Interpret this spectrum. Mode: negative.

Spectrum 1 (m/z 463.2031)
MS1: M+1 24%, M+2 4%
[x=463.203 y=100.0 "C22H31N4O5S- precursor" | x=261.125 y=35.8 "C14H17N2O3-" | x=217.134 y=21.1 "C13H17N2O-" | x=113.072 y=12.6 "C5H9N2O-" | x=147.045 y=8.1 "C9H7O2-" | x=164.072 y=7.2 "C9H10NO2-" | x=201.072 y=6.0 "C16H9-" | x=87.056 y=3.8 "C3H7N2O-" | x=195.792 y=3.6 | x=355.315 y=3.5 | x=61.988 y=3.4 | x=191.119 y=3.3 "C11H15N2O-" | x=221.809 y=3.0 | x=262.123 y=3.0 | x=134.931 y=2.9 | x=162.882 y=2.8]
Call: Ion C22H31N4O5S-, likely [M-H]- of C22H32N4O5S; structure open. Confidence 0.71. Retention time: 444 s. Collision energy 30.
Possible structures for C22H32N4O5S [M-H]- (probability): CC(C)C(NC(=O)C(N)CS)C(=O)N1CCCC1C(=O)NC(Cc1ccccc1)C(=O)O (in silico) (0.08) | CSCCC(NC(=O)C(C)N)C(=O)N1CCCC1C(=O)NC(Cc1ccccc1)C(=O)O (in silico) (0.04) | CSCCC(N)C(=O)NC(C)C(=O)N1CCCC1C(=O)NC(Cc1ccccc1)C(=O)O (in silico) (0.04) | something else (0.84)

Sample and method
Instrument: Thermo Scientific Q Exactive Plus
